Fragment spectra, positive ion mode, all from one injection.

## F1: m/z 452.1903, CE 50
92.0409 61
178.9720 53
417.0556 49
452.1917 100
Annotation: The ion is C18H31KN5O6+. Another ion of the same compound would help confirm this. Observed at 454 s.

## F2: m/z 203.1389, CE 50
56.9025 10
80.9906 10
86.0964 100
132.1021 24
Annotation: C9H19N2O3+; most likely C9H18N2O3 as [M+H]+. No structure assigned. Likely class: Carboxylic acids and derivatives. (p = 0.85). Observed at 453 s.
Peak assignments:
- 132.1021 C6H14NO2+ loss of C3H5NO
- 86.0964 C5H12N+ loss of C4H7NO3
Possible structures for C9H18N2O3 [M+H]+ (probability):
- Ala-Ile, CCC(C)C(NC(=O)C(C)N)C(=O)O (0.30)
- Ala-Leu, CC(C)CC(NC(=O)C(C)N)C(=O)O (0.13)
- none of these (0.57)

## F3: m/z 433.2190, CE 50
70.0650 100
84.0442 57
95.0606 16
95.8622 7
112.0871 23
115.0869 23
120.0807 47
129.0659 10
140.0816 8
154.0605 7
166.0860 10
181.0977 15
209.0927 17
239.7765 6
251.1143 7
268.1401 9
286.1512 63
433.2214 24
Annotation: C20H29N6O5+; most likely C20H28N6O5 as [M+H]+. No structure assigned. Likely class: Polypeptides. (p = 0.87). Observed at 452 s.
Peak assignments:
- 433.2214 C20H29N6O5+ precursor
- 286.1512 C11H20N5O4+ loss of C9H9NO
- 268.1401 C11H18N5O3+ loss of C9H11NO2
- 251.1143 C11H15N4O3+ loss of C9H14N2O2
- 209.0927 C10H13N2O3+
- 181.0977 C9H13N2O2+
- 166.0860 C9H12NO2+
- 154.0605 C6H8N3O2+
- 140.0816 C6H10N3O+
- 129.0659 C5H9N2O2+
- 120.0807 C8H10N+
- 115.0869 C5H11N2O+
- 112.0871 C5H10N3+
- 95.0606 C5H7N2+
- 84.0442 C4H6NO+
- 70.0650 C4H8N+
Possible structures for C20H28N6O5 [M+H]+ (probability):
- N=C(N)NCCCC(NC(=O)C1CCC(=O)N1)C(=O)NC(Cc1ccccc1)C(=O)O (in silico) (0.13)
- none of these (0.87)

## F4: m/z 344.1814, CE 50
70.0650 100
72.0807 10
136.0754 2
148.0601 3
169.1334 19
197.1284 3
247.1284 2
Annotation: Likely Pro-Val-Glu, CC(C)C(NC(=O)C1CCCN1)C(=O)NC(CCC(=O)O)C(=O)O or a close isomer (C15H25N3O6, [M+H]+). (p = 0.73). Observed at 451 s.
Peak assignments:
- 169.1334 C9H17N2O+ loss of C6H9NO5
- 72.0807 C4H10N+
- 70.0650 C4H8N+
Possible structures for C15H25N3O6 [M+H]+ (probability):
- Pro-Val-Glu, CC(C)C(NC(=O)C1CCCN1)C(=O)NC(CCC(=O)O)C(=O)O (0.73)
- none of these (0.27)

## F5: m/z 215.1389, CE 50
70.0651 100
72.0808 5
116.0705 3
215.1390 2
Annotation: Likely H-Pro-Val-OH, CC(C)C(NC(=O)C1CCCN1)C(=O)O or a close isomer (C10H18N2O3, [M+H]+). Likely class: Carboxylic acids and derivatives. (p = 0.78). Observed at 451 s.
Peak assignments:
- 215.1390 C10H19N2O3+ precursor
- 72.0808 C4H10N+ loss of C6H9NO3
- 70.0651 C4H8N+ loss of C6H11NO3
Possible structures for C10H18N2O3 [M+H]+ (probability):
- H-Pro-Val-OH, CC(C)C(NC(=O)C1CCCN1)C(=O)O (0.78)
- none of these (0.22)

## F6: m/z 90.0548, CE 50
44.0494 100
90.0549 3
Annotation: [M+H]+ of C3H7NO2; best candidate, uncertain: Alanine, CC(N)C(=O)O. Likely class: Carboxylic acids and derivatives. (p = 0.51). Observed at 452 s.
Peak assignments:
- 90.0549 C3H8NO2+ precursor
- 44.0494 C2H6N+ loss of CH2O2
Possible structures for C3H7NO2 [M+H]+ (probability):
- Alanine, CC(N)C(=O)O (0.51)
- Sarcosine, CNCC(=O)O (0.13)
- none of these (0.36)

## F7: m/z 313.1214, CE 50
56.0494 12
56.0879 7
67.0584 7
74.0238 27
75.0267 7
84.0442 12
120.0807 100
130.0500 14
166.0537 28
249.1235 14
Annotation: [M+H]+ of C14H20N2O4S; a weak lead is CS(=O)CCC(NC(=O)C(N)Cc1ccccc1)C(=O)O or something close to it. Likely class: Carboxylic acids and derivatives. (p = 0.52) The spectrum may be mixed. Observed at 449 s.
Peak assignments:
- 249.1235 C13H17N2O3+ loss of CH4OS
- 166.0537 C5H12NO3S+ loss of C9H9NO
- 130.0500 C5H8NO3+ loss of C9H13NOS
- 120.0807 C8H10N+ loss of C6H11NO4S
- 84.0442 C4H6NO+
- 74.0238 C2H4NO2+
- 56.0494 C3H6N+
Possible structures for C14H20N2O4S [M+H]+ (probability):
- CS(=O)CCC(NC(=O)C(N)Cc1ccccc1)C(=O)O (0.52)
- none of these (0.48)

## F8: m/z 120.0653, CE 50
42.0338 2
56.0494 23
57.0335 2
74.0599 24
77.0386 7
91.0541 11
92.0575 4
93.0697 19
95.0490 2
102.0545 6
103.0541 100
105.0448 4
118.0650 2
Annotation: The ion is C4H10NO3+. Observed at 449 s.

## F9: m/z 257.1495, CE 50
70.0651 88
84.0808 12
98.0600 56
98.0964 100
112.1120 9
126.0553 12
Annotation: C12H21N2O4+; most likely C12H20N2O4 as [M+H]+. No structure assigned. Likely class: Carboxylic acids and derivatives. (p = 0.76) The spectrum may be mixed. Observed at 449 s.
Peak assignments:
- 126.0553 C6H8NO2+ loss of C6H13NO2
- 112.1120 C7H14N+ loss of C5H7NO4
- 98.0964 C6H12N+ loss of C6H9NO4
- 98.0600 C5H8NO+ loss of C7H13NO3
- 84.0808 C5H10N+ loss of C7H11NO4
- 70.0651 C4H8N+ loss of C8H13NO4
Possible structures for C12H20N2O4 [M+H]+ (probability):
- CCC(C)C(NC(=O)CN1CCCC1=O)C(=O)O (0.10)
- CC(C)CC(NC(=O)C1CCCN1C=O)C(=O)O (in silico) (0.06)
- CCC(C)C(NC(=O)C1CCCN1C=O)C(=O)O (in silico) (0.05)
- CC(C)CC(NC(=O)CN1CCCC1=O)C(=O)O (0.03)
- none of these (0.76)

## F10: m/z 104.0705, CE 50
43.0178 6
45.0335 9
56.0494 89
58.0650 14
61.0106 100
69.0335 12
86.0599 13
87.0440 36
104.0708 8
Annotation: C4H10NO2+; most likely C4H9NO2 as [M+H]+. No structure assigned. (p = 0.85). Observed at 452 s.
Peak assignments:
- 104.0708 C4H10NO2+ precursor
- 87.0440 C4H7O2+ loss of NH3
- 86.0599 C4H8NO+ loss of H2O
- 69.0335 C4H5O+ loss of H2O + NH3
- 58.0650 C3H8N+ loss of CH2O2
- 56.0494 C3H6N+ loss of CH4O2
- 45.0335 C2H5O+ loss of C2H5NO
- 43.0178 C2H3O+ loss of C2H7NO
Possible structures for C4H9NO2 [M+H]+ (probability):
- (3-aminooxetan-3-yl)methanol, NC1(CO)COC1 (0.11)
- none of these (0.89)

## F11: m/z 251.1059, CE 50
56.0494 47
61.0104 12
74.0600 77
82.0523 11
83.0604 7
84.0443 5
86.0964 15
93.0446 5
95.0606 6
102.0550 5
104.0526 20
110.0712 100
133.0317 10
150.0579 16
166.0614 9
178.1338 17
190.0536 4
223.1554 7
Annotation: Likely Thr-Met, CSCCC(NC(=O)C(N)C(C)O)C(=O)O or a close isomer (C9H18N2O4S, [M+H]+). Likely class: Carboxylic acids and derivatives. (p = 0.75). Observed at 452 s.
Peak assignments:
- 150.0579 C5H12NO2S+ loss of C4H7NO2
- 133.0317 C5H9O2S+ loss of C4H10N2O2
- 104.0526 C4H10NS+ loss of C5H9NO4
- 102.0550 C4H8NO2+ loss of C5H11NO2S
- 95.0606 C5H7N2+ loss of C4H12O4S
- 93.0446 C5H5N2+ loss of C4H14O4S
- 86.0964 C5H12N+ loss of C4H7NO4S
- 84.0443 C4H6NO+ loss of C5H13NO3S
- 83.0604 C4H7N2+ loss of C5H12O4S
- 74.0600 C3H8NO+ loss of C6H11NO3S
- 61.0104 C2H5S+ loss of C7H14N2O4
- 56.0494 C3H6N+ loss of C6H13NO4S
Possible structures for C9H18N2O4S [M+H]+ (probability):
- Thr-Met, CSCCC(NC(=O)C(N)C(C)O)C(=O)O (0.75)
- none of these (0.25)

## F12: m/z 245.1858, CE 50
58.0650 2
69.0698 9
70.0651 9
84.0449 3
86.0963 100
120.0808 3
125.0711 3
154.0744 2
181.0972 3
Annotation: [M+H]+ of C12H24N2O3; a weak lead is H-Leu-Ile-OH, CCC(C)C(NC(=O)C(N)CC(C)C)C(=O)O or something close to it. Likely class: Carboxylic acids and derivatives. (p = 0.57). Observed at 449 s.
Peak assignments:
- 86.0963 C5H12N+ loss of C7H13NO3
- 70.0651 C4H8N+ loss of C8H17NO3
- 69.0698 C5H9+ loss of C7H16N2O3

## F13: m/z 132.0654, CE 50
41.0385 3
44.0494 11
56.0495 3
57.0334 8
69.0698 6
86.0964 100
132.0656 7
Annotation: The ion is C5H10NO3+. Some main peaks are unassigned, so the spectrum may be mixed. The spectrum may be mixed. Observed at 450 s.

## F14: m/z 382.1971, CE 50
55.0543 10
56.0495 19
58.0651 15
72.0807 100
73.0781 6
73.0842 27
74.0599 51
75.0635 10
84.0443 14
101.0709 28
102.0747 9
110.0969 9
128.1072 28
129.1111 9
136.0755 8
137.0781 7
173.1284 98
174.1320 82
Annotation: [M+H]+ of C18H27N3O6; a weak lead is Thr-Val-Tyr, CC(C)C(NC(=O)C(N)C(C)O)C(=O)NC(Cc1ccc(O)cc1)C(=O)O or something close to it. (p = 0.52). Observed at 452 s.
Peak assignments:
- 173.1284 C8H17N2O2+
- 136.0755 C8H10NO+
- 128.1072 C7H14NO+
- 110.0969 C7H12N+
- 101.0709 C4H9N2O+
- 84.0443 C4H6NO+
- 74.0599 C3H8NO+
- 72.0807 C4H10N+
- 58.0651 C3H8N+
- 56.0495 C3H6N+
- 55.0543 C4H7+
Possible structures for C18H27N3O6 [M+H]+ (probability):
- Thr-Val-Tyr, CC(C)C(NC(=O)C(N)C(C)O)C(=O)NC(Cc1ccc(O)cc1)C(=O)O (0.52)
- Val-Thr-Tyr, CC(C)C(N)C(=O)NC(C(=O)NC(Cc1ccc(O)cc1)C(=O)O)C(C)O (0.04)
- none of these (0.44)

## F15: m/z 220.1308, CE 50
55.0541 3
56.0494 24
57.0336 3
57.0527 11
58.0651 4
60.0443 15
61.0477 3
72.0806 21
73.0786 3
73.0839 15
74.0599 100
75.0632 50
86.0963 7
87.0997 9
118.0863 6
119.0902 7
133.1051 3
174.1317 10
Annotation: Fragments with one fitting formula: 118.0863 C5H12NO2+, 86.0963 C5H12N+, 74.0599 C3H8NO+, 72.0806 C4H10N+, 60.0443 C2H6NO+, 56.0494 C3H6N+. Formula: undetermined. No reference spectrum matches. The spectrum may be mixed. Observed at 451 s.

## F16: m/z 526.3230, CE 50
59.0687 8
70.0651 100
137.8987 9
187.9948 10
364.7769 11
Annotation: C25H44N5O7+; most likely C25H43N5O7 as [M+H]+. No structure assigned. Likely class: Polypeptides. This scan alone may not settle the call. (p = 0.93) The spectrum may be mixed. Observed at 449 s.
Peak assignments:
- 70.0651 C4H8N+

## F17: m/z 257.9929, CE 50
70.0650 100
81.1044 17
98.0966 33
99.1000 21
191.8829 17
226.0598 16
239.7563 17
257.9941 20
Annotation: Formula: undetermined. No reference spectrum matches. Observed at 451 s.

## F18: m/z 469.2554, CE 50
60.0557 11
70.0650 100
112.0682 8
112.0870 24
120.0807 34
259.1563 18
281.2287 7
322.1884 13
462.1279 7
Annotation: [M+H]+ of C24H32N6O4; a weak lead is Arg-Phe-Phe, NC(N)=NCCCC(N)C(=O)NC(Cc1ccccc1)C(=O)NC(Cc1ccccc1)C(=O)O or something close to it. Likely class: Polypeptides. (p = 0.68). Observed at 453 s.
Peak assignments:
- 322.1884 C17H26N2O4+•
- 259.1563 C16H21NO2+•
- 120.0807 C8H10N+
- 112.0870 C5H10N3+
- 70.0650 C4H8N+
Possible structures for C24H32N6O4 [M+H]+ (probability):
- Arg-Phe-Phe, NC(N)=NCCCC(N)C(=O)NC(Cc1ccccc1)C(=O)NC(Cc1ccccc1)C(=O)O (0.68)
- none of these (0.32)

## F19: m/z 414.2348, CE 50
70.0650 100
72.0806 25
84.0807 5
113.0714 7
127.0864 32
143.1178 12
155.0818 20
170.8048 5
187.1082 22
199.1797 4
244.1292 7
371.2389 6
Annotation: [M+H]+ of C18H31N5O6; a weak lead is CC(N)C(=O)NC(C(=O)NCC(=O)N1CCCC1C(=O)NC(C)C(=O)O)C(C)C or something close to it. Likely class: Polypeptides. (p = 0.51). Observed at 449 s.
Peak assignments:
- 244.1292 C10H18N3O4+ loss of C8H14N2O2
- 199.1797 C11H23N2O+
- 187.1082 C8H15N2O3+
- 155.0818 C7H11N2O2+
- 143.1178 C7H15N2O+
- 127.0864 C6H11N2O+
- 113.0714 C5H9N2O+
- 84.0807 C5H10N+
- 72.0806 C4H10N+
- 70.0650 C4H8N+
Possible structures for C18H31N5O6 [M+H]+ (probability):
- CC(N)C(=O)NC(C(=O)NCC(=O)N1CCCC1C(=O)NC(C)C(=O)O)C(C)C (0.39)
- CC(NC(=O)C1CCCN1C(=O)CNC(=O)C(C)NC(=O)C(N)C(C)C)C(=O)O (in silico) (0.03)
- none of these (0.58)

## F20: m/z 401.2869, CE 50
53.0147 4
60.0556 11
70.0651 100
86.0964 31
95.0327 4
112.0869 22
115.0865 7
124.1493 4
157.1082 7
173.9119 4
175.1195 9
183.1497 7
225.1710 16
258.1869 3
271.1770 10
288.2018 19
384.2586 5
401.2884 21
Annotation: [M+H]+ of C18H36N6O4; a weak lead is Arg-Ile-Ile, CCC(C)C(NC(=O)C(NC(=O)C(N)CCCN=C(N)N)C(C)CC)C(=O)O or something close to it. Likely class: Polypeptides. (p = 0.52). Observed at 454 s.
Peak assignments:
- 401.2884 C18H37N6O4+ precursor
- 271.1770 C12H23N4O3+ loss of C6H14N2O
- 225.1710 C11H21N4O+ loss of C7H16N2O3
- 183.1497 C10H19N2O+
- 175.1195 C6H15N4O2+
- 157.1082 C6H13N4O+
- 115.0865 C5H11N2O+
- 112.0869 C5H10N3+
- 86.0964 C5H12N+
- 70.0651 C4H8N+
Possible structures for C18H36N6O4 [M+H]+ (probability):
- Arg-Ile-Ile, CCC(C)C(NC(=O)C(NC(=O)C(N)CCCN=C(N)N)C(C)CC)C(=O)O (0.11)
- Arg-Leu-Leu, CC(C)CC(NC(=O)C(CC(C)C)NC(=O)C(N)CCCN=C(N)N)C(=O)O (0.05)
- Arg-Leu-Ile, CCC(C)C(NC(=O)C(CC(C)C)NC(=O)C(N)CCCN=C(N)N)C(=O)O (0.04)
- none of these (0.80)

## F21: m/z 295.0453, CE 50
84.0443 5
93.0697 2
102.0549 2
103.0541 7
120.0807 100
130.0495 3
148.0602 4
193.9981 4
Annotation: Fragments with one fitting formula: 103.0541 C8H7+. Formula: undetermined. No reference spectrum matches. Observed at 450 s.

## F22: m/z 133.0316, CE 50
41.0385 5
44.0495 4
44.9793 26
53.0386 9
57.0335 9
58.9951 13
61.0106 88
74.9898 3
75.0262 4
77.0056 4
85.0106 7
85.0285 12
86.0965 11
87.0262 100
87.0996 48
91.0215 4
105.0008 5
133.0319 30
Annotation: Losses from the precursor: CH2O2 to 87.0262. Fragments with one fitting formula: 85.0285 C4H5O2+, 57.0335 C3H5O+, 53.0386 C4H5+. Formula: undetermined. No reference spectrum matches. The spectrum may be mixed. Observed at 453 s.

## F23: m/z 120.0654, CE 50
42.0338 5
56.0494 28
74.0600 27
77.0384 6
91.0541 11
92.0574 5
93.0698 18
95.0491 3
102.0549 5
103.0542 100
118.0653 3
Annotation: The ion is C4H10NO3+. The spectrum may be mixed. Observed at 454 s.

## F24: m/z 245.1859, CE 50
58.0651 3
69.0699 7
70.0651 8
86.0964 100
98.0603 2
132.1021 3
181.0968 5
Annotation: [M+H]+ of C12H24N2O3; a weak lead is H-Leu-Ile-OH, CCC(C)C(NC(=O)C(N)CC(C)C)C(=O)O or something close to it. Likely class: Carboxylic acids and derivatives. (p = 0.57). Observed at 454 s.
Peak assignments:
- 86.0964 C5H12N+ loss of C7H13NO3
- 70.0651 C4H8N+ loss of C8H17NO3
- 69.0699 C5H9+ loss of C7H16N2O3

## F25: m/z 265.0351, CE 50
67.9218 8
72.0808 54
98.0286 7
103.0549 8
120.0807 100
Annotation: Formula: undetermined. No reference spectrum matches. Observed at 451 s.

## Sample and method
Acquired on: Thermo Orbitrap Exploris 240
Run type: pooled QC
Sample: material: Bacterial cells
Title: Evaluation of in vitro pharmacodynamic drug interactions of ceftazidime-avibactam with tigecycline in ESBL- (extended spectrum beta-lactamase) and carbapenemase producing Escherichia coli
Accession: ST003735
